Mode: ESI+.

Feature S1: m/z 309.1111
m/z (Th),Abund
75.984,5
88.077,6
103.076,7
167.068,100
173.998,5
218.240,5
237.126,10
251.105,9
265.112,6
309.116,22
Tentative composition C15H18KN4O+. This ion alone may not settle the call. Some main peaks are unassigned, so the spectrum may be mixed. tR 94 s.

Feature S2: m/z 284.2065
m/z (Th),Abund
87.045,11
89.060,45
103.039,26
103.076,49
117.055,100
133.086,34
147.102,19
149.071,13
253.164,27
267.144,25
Tentative composition C12H30NO6+. This spectrum alone may not be enough to confirm it. tR 104 s.
Peaks:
87.045 C4H7O2+
89.060 C4H9O2+
103.039 C4H7O3+
103.076 C5H11O2+
117.055 C5H9O3+
133.086 C6H13O3+
147.102 C7H15O3+
253.164 C11H25O6+ (loss of CH5N)

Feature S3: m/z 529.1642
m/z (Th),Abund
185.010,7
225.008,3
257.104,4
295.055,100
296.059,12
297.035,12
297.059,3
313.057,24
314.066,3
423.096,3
Formula candidates: C26H29N2O8S+ (score 0.09, explains 100%). tR 115 s.

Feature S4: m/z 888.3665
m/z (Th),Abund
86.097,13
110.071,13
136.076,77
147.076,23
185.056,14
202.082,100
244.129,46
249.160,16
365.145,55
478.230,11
Low-mass fragments fit 147.076 C5H11N2O3+, 86.097 C5H12N+. tR 133 s.

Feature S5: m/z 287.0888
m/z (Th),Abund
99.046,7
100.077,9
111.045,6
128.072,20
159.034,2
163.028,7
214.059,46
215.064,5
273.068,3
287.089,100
Composition C11H20KO6+; not identified further. This ion alone may not settle the call. tR 157 s.

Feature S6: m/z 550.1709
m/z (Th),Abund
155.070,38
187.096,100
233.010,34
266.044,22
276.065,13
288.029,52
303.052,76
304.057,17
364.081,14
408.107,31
Formula candidates: C29H28NO10+ (score 0.27, explains 93%). tR 157 s.

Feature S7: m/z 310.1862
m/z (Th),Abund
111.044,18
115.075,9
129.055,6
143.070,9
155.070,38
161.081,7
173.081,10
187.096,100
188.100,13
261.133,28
C13H28NO7+; most likely C13H24O7 as [M+NH4]+. No structure assigned. Some main peaks are unassigned, so the spectrum may be mixed. tR 171 s.

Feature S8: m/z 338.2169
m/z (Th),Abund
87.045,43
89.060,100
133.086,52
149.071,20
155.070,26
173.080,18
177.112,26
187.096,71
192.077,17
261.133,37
Low-mass fragments fit 89.060 C4H9O2+, 87.045 C4H7O2+. Formula candidates: C15H32NO7+ (score 0.33, explains 59%). tR 171 s.

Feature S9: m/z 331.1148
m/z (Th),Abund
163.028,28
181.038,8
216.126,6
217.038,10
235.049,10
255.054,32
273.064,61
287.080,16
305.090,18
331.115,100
Tentative composition C13H24KO7+. This ion alone may not settle the call. Some main peaks are unassigned, so the spectrum may be mixed. tR 172 s.

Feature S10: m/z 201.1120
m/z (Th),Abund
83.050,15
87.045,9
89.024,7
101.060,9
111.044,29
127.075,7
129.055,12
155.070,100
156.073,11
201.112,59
Tentative composition C10H17O4+. tR 186 s.
Peaks:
83.050 C5H7O+
87.045 C4H7O2+
89.024 C3H5O3+
101.060 C5H9O2+
111.044 C6H7O2+ (loss of C4H10O2)
127.075 C7H11O2+ (loss of C3H6O2)
129.055 C6H9O3+ (loss of C4H8O)
201.112 precursor

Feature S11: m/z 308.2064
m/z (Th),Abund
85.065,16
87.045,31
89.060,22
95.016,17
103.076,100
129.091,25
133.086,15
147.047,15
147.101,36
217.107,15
C14H30NO6+; most likely C14H26O6 as [M+NH4]+. No structure assigned. tR 187 s.
Peaks:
85.065 C5H9O+
87.045 C4H7O2+
89.060 C4H9O2+
103.076 C5H11O2+
129.091 C7H13O2+
133.086 C6H13O3+
147.101 C7H15O3+
Chance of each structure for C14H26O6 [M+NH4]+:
bis(2-ethoxyethyl) hexanedioate, CCOCCOC(=O)CCCCC(=O)OCCOCC: 0.10
1-O-butyl 6-O-[2-(2-hydroxyethoxy)ethyl] hexanedioate, CCCCOC(=O)CCCCC(=O)OCCOCCO: 0.07
6-[2-(2-butoxyethoxy)ethoxy]-6-oxohexanoic acid, CCCCOCCOCCOC(=O)CCCCC(=O)O: 0.04
other: 0.79

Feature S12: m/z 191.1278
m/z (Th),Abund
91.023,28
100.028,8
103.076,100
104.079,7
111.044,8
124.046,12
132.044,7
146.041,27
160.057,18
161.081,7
C9H19O4+; most likely C9H18O4 as [M+H]+. No structure assigned. tR 188 s.
Peaks:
103.076 C5H11O2+ (loss of C4H8O2)
111.044 C6H7O2+ (loss of C3H12O2)
161.081 C7H13O4+ (loss of C2H6)
Chance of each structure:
COCCOCCOCCOCCO as [M+H-H2O]+: 0.09
1,4,7,10-tetraoxacyclotridecane, C1COCCOCCOCCOC1 as [M+H]+: 0.03
other: 0.88

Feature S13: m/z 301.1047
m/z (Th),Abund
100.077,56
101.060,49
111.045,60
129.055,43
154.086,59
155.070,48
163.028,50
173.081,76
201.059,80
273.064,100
Unassigned. tR 191 s.

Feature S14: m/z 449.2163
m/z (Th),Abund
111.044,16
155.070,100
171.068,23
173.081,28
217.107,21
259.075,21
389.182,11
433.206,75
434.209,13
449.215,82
Tentative composition C19H38KO9+. This ion alone may not settle the call. tR 192 s.
Peaks:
111.044 C6H7O2+
449.215 precursor

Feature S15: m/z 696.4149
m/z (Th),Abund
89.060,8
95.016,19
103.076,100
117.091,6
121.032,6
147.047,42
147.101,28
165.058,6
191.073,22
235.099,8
Low-mass fragments fit 89.060 C4H9O2+. Formula candidates: C37H62NO9S+ (score 0.08, explains 91%). tR 192 s.

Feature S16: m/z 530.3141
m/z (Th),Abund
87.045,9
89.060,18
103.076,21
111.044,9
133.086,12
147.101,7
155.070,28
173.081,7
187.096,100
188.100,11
C23H48NO12+; most likely C23H44O12 as [M+NH4]+. No structure assigned. A better scan would help confirm this. tR 206 s.
Peaks:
87.045 C4H7O2+
89.060 C4H9O2+
103.076 C5H11O2+
111.044 C6H7O2+
133.086 C6H13O3+
147.101 C7H15O3+
187.096 C9H15O4+

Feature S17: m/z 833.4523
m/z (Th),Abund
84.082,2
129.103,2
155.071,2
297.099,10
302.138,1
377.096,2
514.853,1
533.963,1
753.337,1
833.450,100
Low-mass fragments fit 129.103 C6H13N2O+, 84.082 C5H10N+. tR 208 s.

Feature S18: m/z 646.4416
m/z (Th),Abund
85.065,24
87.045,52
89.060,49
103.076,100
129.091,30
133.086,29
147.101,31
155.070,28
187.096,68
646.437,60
C30H64NO13+; most likely C30H60O13 as [M+NH4]+. No structure assigned. Class: Organooxygen compounds. tR 217 s.
Peaks:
85.065 C5H9O+
87.045 C4H7O2+
89.060 C4H9O2+
103.076 C5H11O2+
129.091 C7H13O2+
133.086 C6H13O3+
147.101 C7H15O3+
187.096 C9H15O4+
646.437 precursor
Chance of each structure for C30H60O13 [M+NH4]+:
C=CCOCCOCCOCCOCCOCCOCCOCCOCCOCCOCCOCCOCCOC(C)C: 0.36
COCCOCCOCCOCCOCCOCCOCCOCCOCCOCCOCCOCCC(=O)C(C)(C)C: 0.03
C=CCOCCOCCOCCOCCOCCOCCOCCOCCOCCOCCOCCOCCOCCC (in silico): 0.03
other: 0.58

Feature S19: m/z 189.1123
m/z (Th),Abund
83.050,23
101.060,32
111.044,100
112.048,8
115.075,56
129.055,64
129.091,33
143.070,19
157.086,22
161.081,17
Tentatively 6-O-ethyl 1-O-methyl hexanedioate, CCOC(=O)CCCCC(=O)OC (C9H16O4, [M+H]+). tR 227 s.
Peaks:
83.050 C5H7O+
101.060 C5H9O2+ (loss of C4H8O2)
111.044 C6H7O2+ (loss of C3H10O2)
115.075 C6H11O2+ (loss of C3H6O2)
129.055 C6H9O3+ (loss of C3H8O)
129.091 C7H13O2+ (loss of C2H4O2)
143.070 C7H11O3+ (loss of C2H6O)
157.086 C8H13O3+ (loss of CH4O)
161.081 C7H13O4+ (loss of C2H4)
Chance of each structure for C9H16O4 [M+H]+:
6-O-ethyl 1-O-methyl hexanedioate, CCOC(=O)CCCCC(=O)OC: 0.69
1-O-ethyl 4-O-methyl 2,3-dimethylbutanedioate, CCOC(=O)C(C)C(C)C(=O)OC: 0.03
other: 0.28

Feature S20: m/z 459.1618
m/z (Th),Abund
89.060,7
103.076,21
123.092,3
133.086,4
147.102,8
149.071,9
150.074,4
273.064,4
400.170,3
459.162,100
C19H32KO10+; most likely C19H32O10 as [M+K]+. No structure assigned. This ion alone may not settle the call. tR 230 s.
Peaks:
89.060 C4H9O2+
103.076 C5H11O2+
133.086 C6H13O3+
147.102 C7H15O3+
459.162 precursor

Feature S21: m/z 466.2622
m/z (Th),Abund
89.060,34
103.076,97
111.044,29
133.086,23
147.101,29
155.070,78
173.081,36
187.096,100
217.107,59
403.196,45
Tentative composition C19H41NNaO10+. This ion alone may not settle the call. tR 230 s.
Peaks:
89.060 C4H9O2+
103.076 C5H11O2+
111.044 C6H7O2+
133.086 C6H13O3+
147.101 C7H15O3+
187.096 C9H15O4+

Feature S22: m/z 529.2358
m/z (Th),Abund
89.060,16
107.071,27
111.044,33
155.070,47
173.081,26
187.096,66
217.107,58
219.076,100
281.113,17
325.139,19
Low-mass fragments fit 107.071 C4H11O3+, 89.060 C4H9O2+. Formula candidates: C28H37N2O6S+ (score 0.10, explains 97%). tR 241 s.

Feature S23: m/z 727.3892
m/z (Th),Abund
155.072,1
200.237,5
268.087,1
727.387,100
Tentative composition C32H64KO15+. This ion alone may not settle the call. tR 242 s.

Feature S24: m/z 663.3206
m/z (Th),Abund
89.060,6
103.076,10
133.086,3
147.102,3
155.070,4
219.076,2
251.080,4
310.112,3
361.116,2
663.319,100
Low-mass fragments fit 89.060 C4H9O2+. tR 252 s.

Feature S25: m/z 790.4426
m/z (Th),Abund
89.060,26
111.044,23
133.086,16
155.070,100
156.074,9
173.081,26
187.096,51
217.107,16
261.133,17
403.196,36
Tentative composition C35H68NO18+. tR 257 s.
Peaks:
89.060 C4H9O2+
111.044 C6H7O2+
133.086 C6H13O3+
187.096 C9H15O4+
261.133 C12H21O6+
403.196 C19H31O9+

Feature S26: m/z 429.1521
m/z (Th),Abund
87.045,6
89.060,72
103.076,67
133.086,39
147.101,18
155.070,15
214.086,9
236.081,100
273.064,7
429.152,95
C18H30KO9+; most likely C18H30O9 as [M+K]+. No structure assigned. This ion alone may not settle the call. tR 274 s.
Peaks:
87.045 C4H7O2+
89.060 C4H9O2+
103.076 C5H11O2+
133.086 C6H13O3+
147.101 C7H15O3+
429.152 precursor

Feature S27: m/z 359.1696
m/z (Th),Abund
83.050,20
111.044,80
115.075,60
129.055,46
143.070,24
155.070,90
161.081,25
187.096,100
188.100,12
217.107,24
Tentative composition C17H27O8+. tR 275 s.
Peaks:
83.050 C5H7O+
111.044 C6H7O2+
115.075 C6H11O2+
129.055 C6H9O3+
143.070 C7H11O3+
161.081 C7H13O4+
187.096 C9H15O4+

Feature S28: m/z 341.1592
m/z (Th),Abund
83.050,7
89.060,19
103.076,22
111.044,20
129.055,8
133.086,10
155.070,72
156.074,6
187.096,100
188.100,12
Tentative composition C17H25O7+. This ion alone may not settle the call. tR 276 s.
Peaks:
83.050 C5H7O+
89.060 C4H9O2+
103.076 C5H11O2+
111.044 C6H7O2+
129.055 C6H9O3+
133.086 C6H13O3+
187.096 C9H15O4+

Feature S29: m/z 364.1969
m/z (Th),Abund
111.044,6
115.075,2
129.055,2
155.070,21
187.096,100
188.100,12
C16H30NO8+; most likely C16H26O8 as [M+NH4]+. No structure assigned. tR 276 s.
Peaks:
111.044 C6H7O2+
187.096 C9H15O4+
Chance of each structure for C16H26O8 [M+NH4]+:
COC(=O)CCCCC(=O)OCCOC(=O)CCCCC(=O)OC (in silico): 0.13
COC(=O)CCCCC(=O)COCOC(=O)CCCCC(=O)OC: 0.05
other: 0.82

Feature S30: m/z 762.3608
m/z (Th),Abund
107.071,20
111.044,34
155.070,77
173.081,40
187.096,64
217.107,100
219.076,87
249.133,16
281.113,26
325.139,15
Low-mass fragments fit 107.071 C4H11O3+. tR 282 s.

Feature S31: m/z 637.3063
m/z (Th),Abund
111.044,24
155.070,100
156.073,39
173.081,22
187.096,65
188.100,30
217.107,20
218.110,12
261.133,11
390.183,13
C29H49O15+; most likely C29H48O15 as [M+H]+. No structure assigned. tR 282 s.
Peaks:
111.044 C6H7O2+
187.096 C9H15O4+
218.110 C17H14+•
261.133 C12H21O6+
Chance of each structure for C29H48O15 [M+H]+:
COC(=O)CCCCC(=O)OCCOCCOC(=O)CCCCC(=O)OCCOCCOC(=O)CCCCC(=O)OCCO (in silico): 0.13
other: 0.87

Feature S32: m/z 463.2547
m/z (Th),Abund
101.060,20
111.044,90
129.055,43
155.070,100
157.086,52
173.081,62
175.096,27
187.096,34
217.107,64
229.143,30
C22H39O10+; most likely C22H38O10 as [M+H]+. No structure assigned. tR 288 s.
Peaks:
101.060 C5H9O2+
111.044 C6H7O2+
129.055 C6H9O3+
157.086 C8H13O3+
175.096 C8H15O4+
187.096 C9H15O4+
229.143 C12H21O4+

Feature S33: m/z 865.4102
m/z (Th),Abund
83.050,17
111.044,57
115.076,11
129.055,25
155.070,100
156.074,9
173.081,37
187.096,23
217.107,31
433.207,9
Tentative composition C40H65O20+. tR 293 s.
Peaks:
83.050 C5H7O+
111.044 C6H7O2+
115.076 C6H11O2+
129.055 C6H9O3+
187.096 C9H15O4+
433.207 C20H33O10+

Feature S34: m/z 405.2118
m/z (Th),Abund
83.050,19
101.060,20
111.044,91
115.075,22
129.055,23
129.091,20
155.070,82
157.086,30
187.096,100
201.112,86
Formula candidates: C19H33O9+ (score 0.70, explains 87%). If right, neutral C19H32O9, [M+H]+. If C19H33O9+: main product ions: 201.112 C10H17O4+, 187.096 C9H15O4+, 157.086 C8H13O3+, 129.091 C7H13O2+, 129.055 C6H9O3+, 115.075 C6H11O2+, 111.044 C6H7O2+, 101.060 C5H9O2+, 83.050 C5H7O+. tR 299 s.

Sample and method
Organism: Homo sapiens
MS platform: Q Exactive
Preparation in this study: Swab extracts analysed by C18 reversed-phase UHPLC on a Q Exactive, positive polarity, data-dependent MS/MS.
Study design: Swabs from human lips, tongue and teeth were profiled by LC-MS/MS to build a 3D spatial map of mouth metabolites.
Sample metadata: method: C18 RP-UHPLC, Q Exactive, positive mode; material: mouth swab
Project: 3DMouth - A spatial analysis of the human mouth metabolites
